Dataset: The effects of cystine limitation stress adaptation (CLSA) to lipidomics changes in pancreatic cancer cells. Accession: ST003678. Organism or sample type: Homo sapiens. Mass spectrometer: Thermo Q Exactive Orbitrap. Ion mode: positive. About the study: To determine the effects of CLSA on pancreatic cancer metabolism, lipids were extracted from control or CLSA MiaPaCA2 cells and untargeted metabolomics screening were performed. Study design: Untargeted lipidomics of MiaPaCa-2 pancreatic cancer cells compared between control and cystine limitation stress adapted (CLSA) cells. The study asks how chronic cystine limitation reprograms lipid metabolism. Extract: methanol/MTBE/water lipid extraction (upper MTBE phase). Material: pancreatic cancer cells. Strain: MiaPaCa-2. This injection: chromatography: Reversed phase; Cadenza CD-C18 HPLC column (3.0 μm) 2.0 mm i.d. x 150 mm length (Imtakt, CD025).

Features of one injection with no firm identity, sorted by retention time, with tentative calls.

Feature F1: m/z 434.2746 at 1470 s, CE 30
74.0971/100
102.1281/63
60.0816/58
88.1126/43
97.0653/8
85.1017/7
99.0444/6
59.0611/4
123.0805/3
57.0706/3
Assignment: Formula candidates: C21H40NO8+, score 0.89. Under C21H40NO8+: fragments: 99.0444 C5H7O2+, 97.0653 C6H9O+, 85.1017 C6H13+. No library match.

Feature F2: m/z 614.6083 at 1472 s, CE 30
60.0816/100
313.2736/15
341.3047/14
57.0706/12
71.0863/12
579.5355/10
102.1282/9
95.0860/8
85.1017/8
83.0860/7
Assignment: Formula candidates: C38H80NO4+, score 0.88. Under C38H80NO4+: main product ions: 313.2736 C19H37O3+, 95.0860 C7H11+, 85.1017 C6H13+, 83.0860 C6H11+, 71.0863 C5H11+, 57.0706 C4H9+. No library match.

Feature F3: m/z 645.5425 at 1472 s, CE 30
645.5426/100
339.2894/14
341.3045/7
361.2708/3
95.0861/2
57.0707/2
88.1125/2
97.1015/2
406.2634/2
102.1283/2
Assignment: Likely formula C39H74O5 ([M+Na]+, ion C39H74NaO5+). Class: Glycerolipids.
Peak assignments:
  m/z 57.0707 C4H9+
  m/z 95.0861 C7H11+
  m/z 97.1015 C7H13+
  m/z 339.2894 C21H39O3+
  m/z 341.3045 C21H41O3+
  m/z 361.2708 C21H38NaO3+
  m/z 645.5426 C39H74NaO5+ (precursor)

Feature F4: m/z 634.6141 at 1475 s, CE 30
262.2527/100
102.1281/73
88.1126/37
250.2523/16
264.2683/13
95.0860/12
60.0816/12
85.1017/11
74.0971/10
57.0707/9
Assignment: Best ion formula, uncertain: C41H80NO3+.
Peak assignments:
  m/z 57.0707 C4H9+
  m/z 60.0816 C3H10N+
  m/z 74.0971 C4H12N+
  m/z 85.1017 C6H13+
  m/z 88.1126 C5H14N+
  m/z 95.0860 C7H11+
  m/z 102.1281 C6H16N+
  m/z 250.2523 C17H32N+
  m/z 262.2527 C18H32N+
  m/z 264.2683 C18H34N+

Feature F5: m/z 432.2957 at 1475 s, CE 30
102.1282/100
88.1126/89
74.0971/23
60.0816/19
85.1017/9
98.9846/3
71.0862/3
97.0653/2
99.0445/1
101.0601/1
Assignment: Best ion formula, uncertain: C22H42NO7+.
Peak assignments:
  m/z 85.1017 C6H13+

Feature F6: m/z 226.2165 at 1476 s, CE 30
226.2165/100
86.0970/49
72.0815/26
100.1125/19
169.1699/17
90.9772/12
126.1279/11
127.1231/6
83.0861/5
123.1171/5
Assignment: Likely formula C14H27NO ([M+H]+, ion C14H28NO+).
Peak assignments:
  m/z 72.0815 C4H10N+
  m/z 83.0861 C6H11+
  m/z 86.0970 C5H12N+
  m/z 100.1125 C6H14N+
  m/z 123.1171 C9H15+
  m/z 126.1279 C8H16N+
  m/z 226.2165 C14H28NO+ (precursor)

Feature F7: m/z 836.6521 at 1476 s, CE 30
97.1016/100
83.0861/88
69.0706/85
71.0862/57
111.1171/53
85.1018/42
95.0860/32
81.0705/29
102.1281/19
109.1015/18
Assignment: Small ions: 111.1171 C8H15+, 109.1015 C8H13+, 102.1281 C6H16N+, 97.1016 C7H13+, 95.0860 C7H11+, 85.1018 C6H13+, 83.0861 C6H11+, 81.0705 C6H9+, 71.0862 C5H11+, 69.0706 C5H9+. Formula: undetermined. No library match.

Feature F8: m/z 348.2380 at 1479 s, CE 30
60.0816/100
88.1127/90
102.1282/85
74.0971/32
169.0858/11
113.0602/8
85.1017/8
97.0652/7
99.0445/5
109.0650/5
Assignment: Best ion formula, uncertain: C17H34NO6+.
Peak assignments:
  m/z 85.1017 C6H13+
  m/z 97.0652 C6H9O+
  m/z 99.0445 C5H7O2+
  m/z 109.0650 C7H9O+
  m/z 113.0602 C6H9O2+
  m/z 169.0858 C9H13O3+

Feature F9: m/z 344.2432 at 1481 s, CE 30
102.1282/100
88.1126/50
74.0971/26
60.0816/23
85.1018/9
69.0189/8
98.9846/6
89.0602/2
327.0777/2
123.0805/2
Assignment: Best ion formula, uncertain: C18H34NO5+.
Peak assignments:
  m/z 60.0816 C3H10N+
  m/z 74.0971 C4H12N+
  m/z 85.1018 C6H13+
  m/z 88.1126 C5H14N+
  m/z 102.1282 C6H16N+

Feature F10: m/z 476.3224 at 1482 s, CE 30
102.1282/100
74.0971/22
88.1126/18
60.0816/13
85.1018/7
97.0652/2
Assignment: Small ions: 102.1282 C6H16N+, 88.1126 C5H14N+, 85.1018 C6H13+, 74.0971 C4H12N+, 60.0816 C3H10N+. Formula candidates: C24H46NO8+, score 0.90. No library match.

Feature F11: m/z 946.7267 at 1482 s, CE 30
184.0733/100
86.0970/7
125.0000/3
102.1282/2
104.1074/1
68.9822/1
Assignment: Likely formula C56H100NO8P ([M+H]+, ion C56H101NO8P+).
Peak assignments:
  m/z 86.0970 C5H12N+
  m/z 184.0733 C5H15NO4P+

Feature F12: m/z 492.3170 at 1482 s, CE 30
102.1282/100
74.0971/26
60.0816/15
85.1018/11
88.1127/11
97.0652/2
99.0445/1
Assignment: Small ions: 102.1282 C6H16N+, 88.1127 C5H14N+, 85.1018 C6H13+, 74.0971 C4H12N+, 60.0816 C3H10N+. Formula candidates: C24H46NO9+, score 0.88. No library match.

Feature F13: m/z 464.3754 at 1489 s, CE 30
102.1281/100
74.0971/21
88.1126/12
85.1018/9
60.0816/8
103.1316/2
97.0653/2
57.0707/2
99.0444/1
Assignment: Formula candidates: C28H50NO4+, score 0.52. Under C28H50NO4+: fragment formulas: 102.1281 C6H16N+, 88.1126 C5H14N+, 85.1018 C6H13+, 74.0971 C4H12N+, 60.0816 C3H10N+. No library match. The spectrum may be mixed.

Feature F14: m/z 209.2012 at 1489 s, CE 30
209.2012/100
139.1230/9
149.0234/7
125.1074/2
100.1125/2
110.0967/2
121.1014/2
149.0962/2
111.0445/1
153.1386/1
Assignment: Best ion formula, uncertain: C13H25N2+.
Peak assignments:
  m/z 100.1125 C6H14N+
  m/z 110.0967 C7H12N+ (C6H13N lost)
  m/z 121.1014 C9H13+ (C4H12N2 lost)
  m/z 125.1074 C7H13N2+ (C6H12 lost)
  m/z 139.1230 C8H15N2+ (C5H10 lost)
  m/z 153.1386 C9H17N2+ (C4H8 lost)
  m/z 209.2012 C13H25N2+ (precursor)

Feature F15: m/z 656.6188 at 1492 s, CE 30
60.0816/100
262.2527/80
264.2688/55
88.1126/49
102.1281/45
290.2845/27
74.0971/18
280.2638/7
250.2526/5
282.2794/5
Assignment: Formula candidates: C40H82NO5+, score 0.86. Under C40H82NO5+: assigned ions: 290.2845 C20H36N+, 282.2794 C18H36NO+, 280.2638 C18H34NO+, 264.2688 C18H34N+, 262.2527 C18H32N+, 250.2526 C17H32N+. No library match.

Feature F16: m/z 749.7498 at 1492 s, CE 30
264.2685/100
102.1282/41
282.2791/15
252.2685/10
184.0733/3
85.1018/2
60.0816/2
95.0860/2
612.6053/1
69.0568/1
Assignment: Best ion formula, uncertain: C48H97N2O3+.
Peak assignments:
  m/z 102.1282 C6H16N+
  m/z 252.2685 C17H34N+
  m/z 264.2685 C18H34N+
  m/z 282.2791 C18H36NO+

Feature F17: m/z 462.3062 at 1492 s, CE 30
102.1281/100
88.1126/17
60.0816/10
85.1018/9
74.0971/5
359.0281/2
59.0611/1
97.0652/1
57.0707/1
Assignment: Small ions: 102.1281 C6H16N+, 88.1126 C5H14N+, 85.1018 C6H13+, 74.0971 C4H12N+, 60.0816 C3H10N+. Formula candidates: C23H44NO8+, score 0.89. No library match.

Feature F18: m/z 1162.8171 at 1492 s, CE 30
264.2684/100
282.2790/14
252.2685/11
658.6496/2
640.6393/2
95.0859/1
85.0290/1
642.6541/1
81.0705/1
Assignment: [M+H]+ of C62H115NO18; a weak lead is iGb3Cer d18:1/26:1, CCCCCCCCC=CCCCCCCCCCCCCCCCC(=O)NC(COC1OC(CO)C(OC2OC(CO)C(O)C(OC3OC(CO)C(O)C(O)C3O)C2O)C(O)C1O)C(O)C=CCCCCCCCCCCCCC or something close to it. Class: Sphingolipids.
Peak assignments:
  m/z 252.2685 C17H34N+
  m/z 264.2684 C18H34N+
  m/z 282.2790 C18H36NO+
Possible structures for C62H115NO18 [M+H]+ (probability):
  CCCCCCCCC=CCCCCCCCCCCCCCCCC(=O)NC(COC1OC(CO)C(OC2OC(CO)C(OC3OC(CO)C(O)C(O)C3O)C(O)C2O)C(O)C1O)C(O)C=CCCCCCCCCCCCCC, p=11%
  iGb3Cer d18:1/26:1, CCCCCCCCC=CCCCCCCCCCCCCCCCC(=O)NC(COC1OC(CO)C(OC2OC(CO)C(O)C(OC3OC(CO)C(O)C(O)C3O)C2O)C(O)C1O)C(O)C=CCCCCCCCCCCCCC, p=8%
  other, p=81%

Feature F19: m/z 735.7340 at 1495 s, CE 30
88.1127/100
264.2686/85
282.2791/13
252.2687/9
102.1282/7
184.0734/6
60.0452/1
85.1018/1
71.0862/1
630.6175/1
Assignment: Formula candidates: C47H95N2O3+, score 0.59. If right, neutral C47H94N2O3, [M+H]+. Under C47H95N2O3+: main product ions: 282.2791 C18H36NO+, 264.2686 C18H34N+, 252.2687 C17H34N+, 102.1282 C6H16N+, 88.1127 C5H14N+. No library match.

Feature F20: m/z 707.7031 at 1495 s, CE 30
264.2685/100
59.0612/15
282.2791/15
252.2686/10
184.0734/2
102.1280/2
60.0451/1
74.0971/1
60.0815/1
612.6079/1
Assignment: Formula candidates: C45H91N2O3+, score 0.61. If right, neutral C45H90N2O3, [M+H]+. Under C45H91N2O3+: fragments: 282.2791 C18H36NO+, 264.2685 C18H34N+, 252.2686 C17H34N+, 59.0612 C2H7N2+. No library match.

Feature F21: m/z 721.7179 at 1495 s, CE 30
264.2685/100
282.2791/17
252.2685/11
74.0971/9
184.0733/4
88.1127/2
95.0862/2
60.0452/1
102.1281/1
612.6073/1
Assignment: A weak lead: Cer 46:2;O2, C46H89NO3, [M+NH4]+.
Peak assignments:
  m/z 74.0971 C4H12N+
  m/z 252.2685 C17H34N+
  m/z 264.2685 C18H34N+
  m/z 282.2791 C18H36NO+

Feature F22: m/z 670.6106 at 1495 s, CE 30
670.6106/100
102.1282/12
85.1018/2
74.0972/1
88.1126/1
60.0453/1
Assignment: A weak lead: Cer 42:2;O2, C42H81NO3, [M+Na]+. This ion alone may not settle the call.
Peak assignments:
  m/z 60.0453 C2H6NO+
  m/z 74.0972 C4H12N+
  m/z 85.1018 C6H13+
  m/z 88.1126 C5H14N+
  m/z 102.1282 C6H16N+
  m/z 670.6106 C42H81NNaO3+ (precursor)

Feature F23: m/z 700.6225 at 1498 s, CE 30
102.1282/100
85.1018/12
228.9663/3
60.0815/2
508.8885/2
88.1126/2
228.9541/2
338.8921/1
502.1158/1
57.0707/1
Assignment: Small ions: 102.1282 C6H16N+, 85.1018 C6H13+. Formula candidates: C45H82NO4+, score 0.79. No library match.

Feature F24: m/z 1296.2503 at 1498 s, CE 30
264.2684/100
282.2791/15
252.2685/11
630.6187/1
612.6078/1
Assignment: Best ion formula, uncertain: C84H163N2O6+.
Peak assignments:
  m/z 252.2685 C17H34N+
  m/z 264.2684 C18H34N+
  m/z 282.2791 C18H36NO+

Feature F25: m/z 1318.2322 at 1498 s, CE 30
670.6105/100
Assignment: Best ion formula, uncertain: C84H162N2NaO6+. This ion alone may not settle the call. Some main peaks are unassigned, so the spectrum may be mixed.

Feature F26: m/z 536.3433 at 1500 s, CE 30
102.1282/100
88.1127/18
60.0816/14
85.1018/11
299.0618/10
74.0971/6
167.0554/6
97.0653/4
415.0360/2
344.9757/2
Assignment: Formula candidates: C26H50NO10+, score 0.77. Under C26H50NO10+: fragment formulas: 167.0554 C5H11O6+, 85.1018 C6H13+. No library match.

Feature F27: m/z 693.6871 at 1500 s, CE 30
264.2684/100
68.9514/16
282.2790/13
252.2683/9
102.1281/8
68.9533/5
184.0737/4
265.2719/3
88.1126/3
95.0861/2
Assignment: A weak lead: Cer 44:2;O2, C44H85NO3, [M+NH4]+.
Peak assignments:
  m/z 102.1281 C6H16N+
  m/z 252.2683 C17H34N+
  m/z 264.2684 C18H34N+
  m/z 282.2790 C18H36NO+

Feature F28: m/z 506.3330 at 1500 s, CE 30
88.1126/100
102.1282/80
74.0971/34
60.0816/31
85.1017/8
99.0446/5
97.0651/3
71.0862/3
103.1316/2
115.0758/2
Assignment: Formula candidates: C25H48NO9+, score 0.85. Under C25H48NO9+: assigned ions: 99.0446 C5H7O2+, 85.1017 C6H13+. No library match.

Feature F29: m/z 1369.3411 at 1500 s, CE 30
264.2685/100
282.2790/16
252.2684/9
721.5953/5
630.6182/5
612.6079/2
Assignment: A weak lead: Cer 44:2;O2, C44H85NO3, [2M+NH4]+. This ion alone may not settle the call.
Peak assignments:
  m/z 252.2684 C17H34N+
  m/z 264.2685 C18H34N+
  m/z 282.2790 C18H36NO+

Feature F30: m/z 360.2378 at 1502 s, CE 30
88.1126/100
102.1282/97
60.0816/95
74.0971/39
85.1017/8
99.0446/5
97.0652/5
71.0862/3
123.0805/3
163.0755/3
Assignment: Best ion formula, uncertain: C18H34NO6+. The call may need more than this one scan.
Peak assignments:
  m/z 60.0816 C3H10N+
  m/z 74.0971 C4H12N+
  m/z 85.1017 C6H13+
  m/z 88.1126 C5H14N+
  m/z 97.0652 C6H9O+
  m/z 99.0446 C5H7O2+
  m/z 102.1282 C6H16N+

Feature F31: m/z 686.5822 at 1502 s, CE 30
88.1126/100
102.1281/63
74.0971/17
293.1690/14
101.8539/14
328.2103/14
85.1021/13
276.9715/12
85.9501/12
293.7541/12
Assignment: Small ions: 102.1281 C6H16N+, 88.1126 C5H14N+, 74.0971 C4H12N+. Formula candidates: C42H76N3O4+, score 0.10. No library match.

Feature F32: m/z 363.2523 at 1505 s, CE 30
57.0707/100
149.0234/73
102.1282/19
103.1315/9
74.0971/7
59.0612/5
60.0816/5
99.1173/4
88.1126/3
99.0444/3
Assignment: [M+H]+ of C22H34O4; a weak lead is Diheptyl phthalate, CCCCCCCOC(=O)c1ccccc1C(=O)OCCCCCCC or something close to it. Class: Benzene and substituted derivatives.
Peak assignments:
  m/z 57.0707 C4H9+
  m/z 149.0234 C8H5O3+
Possible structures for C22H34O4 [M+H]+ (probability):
  Diisoheptyl phthalate, CC(C)CCCCOC(=O)c1ccccc1C(=O)OCCCCC(C)C, p=30%
  Diheptyl phthalate, CCCCCCCOC(=O)c1ccccc1C(=O)OCCCCCCC, p=13%
  bis(4,4-dimethylpentyl) benzene-1,2-dicarboxylate, CC(C)(C)CCCOC(=O)c1ccccc1C(=O)OCCCC(C)(C)C, p=8%
  bis(2-ethylpentyl) benzene-1,2-dicarboxylate, CCCC(CC)COC(=O)c1ccccc1C(=O)OCC(CC)CCC, p=5%
  bis(4-methylhexyl) benzene-1,2-dicarboxylate, CCC(C)CCCOC(=O)c1ccccc1C(=O)OCCCC(C)CC, p=5%
  other, p=39%

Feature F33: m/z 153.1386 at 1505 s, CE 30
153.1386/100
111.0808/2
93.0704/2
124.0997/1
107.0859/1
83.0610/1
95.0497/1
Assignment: Best ion formula, uncertain: C9H17N2+.
Peak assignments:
  m/z 83.0610 C4H7N2+ (C5H10 lost)
  m/z 93.0704 C7H9+ (C2H8N2 lost)
  m/z 107.0859 C8H11+ (CH6N2 lost)
  m/z 153.1386 C9H17N2+ (precursor)

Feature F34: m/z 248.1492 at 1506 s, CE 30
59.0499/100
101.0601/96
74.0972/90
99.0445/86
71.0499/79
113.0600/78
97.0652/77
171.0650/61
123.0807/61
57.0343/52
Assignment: Best ion formula, uncertain: C11H22NO5+.
Peak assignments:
  m/z 57.0343 C3H5O+
  m/z 59.0499 C3H7O+
  m/z 71.0499 C4H7O+
  m/z 97.0652 C6H9O+
  m/z 99.0445 C5H7O2+
  m/z 101.0601 C5H9O2+
  m/z 113.0600 C6H9O2+
  m/z 123.0807 C8H11O+
  m/z 171.0650 C8H11O4+ (C3H11NO lost)
